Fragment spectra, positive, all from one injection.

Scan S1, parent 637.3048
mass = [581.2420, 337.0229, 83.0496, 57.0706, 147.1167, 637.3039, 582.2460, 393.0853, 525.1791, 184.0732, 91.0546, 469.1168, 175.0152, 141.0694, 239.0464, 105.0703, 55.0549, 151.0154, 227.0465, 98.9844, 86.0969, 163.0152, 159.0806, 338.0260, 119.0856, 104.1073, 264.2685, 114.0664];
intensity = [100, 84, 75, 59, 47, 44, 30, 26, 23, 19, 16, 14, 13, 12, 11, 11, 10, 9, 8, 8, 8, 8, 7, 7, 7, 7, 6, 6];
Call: Tentative composition C33H51O8P2+. Estimated probability 0.66. tR 3.3 min.
Assigned peaks: 55.0549 C4H7+; 57.0706 C4H9+; 83.0496 C5H7O+; 91.0546 C7H7+; 98.9844 H4O4P+; 105.0703 C8H9+; 119.0856 C9H11+; 141.0694 C11H9+; 147.1167 C11H15+; 151.0154 C4H8O4P+; 159.0806 C11H11O+; 163.0152 C5H8O4P+; 175.0152 C6H8O4P+; 184.0732 C9H12O4+•; 227.0465 C10H12O4P+; 239.0464 C11H12O4P+; 337.0229 C11H15O8P2+; 393.0853 C15H23O8P2+; 469.1168 C21H27O8P2+; 525.1791 C25H35O8P2+; 581.2420 C29H43O8P2+; 637.3039 C33H51O8P2+ precursor
Possible structures for C33H50O8P2 [M+H]+ (probability): CC(C)(C)c1ccc(OP2(=O)OCC3(CO2)COP(=O)(Oc2ccc(C(C)(C)C)cc2C(C)(C)C)OC3)c(C(C)(C)C)c1, p=0.49; something else, p=0.51

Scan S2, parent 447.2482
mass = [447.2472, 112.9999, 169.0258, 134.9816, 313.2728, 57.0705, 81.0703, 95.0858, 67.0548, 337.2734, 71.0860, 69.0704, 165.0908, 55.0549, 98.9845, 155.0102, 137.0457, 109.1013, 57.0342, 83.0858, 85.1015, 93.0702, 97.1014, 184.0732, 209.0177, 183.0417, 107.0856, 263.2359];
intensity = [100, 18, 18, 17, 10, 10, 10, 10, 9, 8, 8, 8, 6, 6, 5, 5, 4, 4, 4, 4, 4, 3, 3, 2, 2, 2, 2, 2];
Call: Likely formula C20H41O7P ([M+Na]+, ion C20H41NaO7P+). Estimated probability 0.90. tR 3.3 min.
Assigned peaks: 55.0549 C4H7+; 57.0342 C3H5O+; 57.0705 C4H9+; 67.0548 C5H7+; 69.0704 C5H9+; 71.0860 C5H11+; 81.0703 C6H9+; 83.0858 C6H11+; 85.1015 C6H13+; 93.0702 C7H9+; 95.0858 C7H11+; 97.1014 C7H13+; 107.0856 C8H11+; 109.1013 C8H13+; 134.9816 CH5NaO4P+; 165.0908 C10H13O2+; 184.0732 C9H12O4+•; 263.2359 C16H32NaO+; 313.2728 C19H37O3+; 337.2734 C19H38NaO3+; 447.2472 C20H41NaO7P+ precursor
Possible structures for C20H41O7P [M+Na]+ (probability): CCCCCCCCCCCCCCCC(=O)OCC(O)COP(=O)(O)OC, p=0.47; CCCCCCCCCCCCCCCC(=O)OC(CO)COP(=O)(O)OC (in silico), p=0.04; something else, p=0.49

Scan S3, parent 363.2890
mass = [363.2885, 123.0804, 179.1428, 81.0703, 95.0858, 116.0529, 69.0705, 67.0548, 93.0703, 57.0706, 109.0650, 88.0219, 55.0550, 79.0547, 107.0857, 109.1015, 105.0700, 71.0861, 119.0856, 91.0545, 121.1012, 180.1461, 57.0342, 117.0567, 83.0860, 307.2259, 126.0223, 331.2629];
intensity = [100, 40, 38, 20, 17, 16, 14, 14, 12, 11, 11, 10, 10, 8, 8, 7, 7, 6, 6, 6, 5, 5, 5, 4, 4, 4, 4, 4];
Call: Tentatively methyl 11-(3,4-dimethyl-5-pentylfuran-2-yl)undec-10-enoate, CCCCCc1oc(C=CCCCCCCCCC(=O)OC)c(C)c1C or a related isomer (C23H38O3, [M+H]+). Estimated probability 0.54. tR 3.3 min.
Assigned peaks: 55.0550 C4H7+; 57.0342 C3H5O+; 57.0706 C4H9+; 67.0548 C5H7+; 69.0705 C5H9+; 71.0861 C5H11+; 79.0547 C6H7+; 81.0703 C6H9+; 83.0860 C6H11+; 91.0545 C7H7+; 93.0703 C7H9+; 95.0858 C7H11+; 105.0700 C8H9+; 107.0857 C8H11+; 109.0650 C7H9O+; 109.1015 C8H13+; 119.0856 C9H11+; 121.1012 C9H13+; 123.0804 C8H11O+; 179.1428 C12H19O+; 307.2259 C19H31O3+; 331.2629 C22H35O2+; 363.2885 C23H39O3+ precursor
Possible structures for C23H38O3 [M+H]+ (probability): methyl 11-(3,4-dimethyl-5-pentylfuran-2-yl)undec-10-enoate, CCCCCc1oc(C=CCCCCCCCCC(=O)OC)c(C)c1C, p=0.54; something else, p=0.46

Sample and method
Species: Mus musculus
Acquired on: Q Exactive Plus
Preparation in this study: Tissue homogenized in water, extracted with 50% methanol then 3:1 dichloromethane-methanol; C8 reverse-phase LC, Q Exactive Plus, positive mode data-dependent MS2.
Sample metadata: treatment: benznidazole; intestine segment position: B; time: 10 days of treatment; health: acute Chagas disease (T. cruzi infected); material: large intestine tissue
Dataset: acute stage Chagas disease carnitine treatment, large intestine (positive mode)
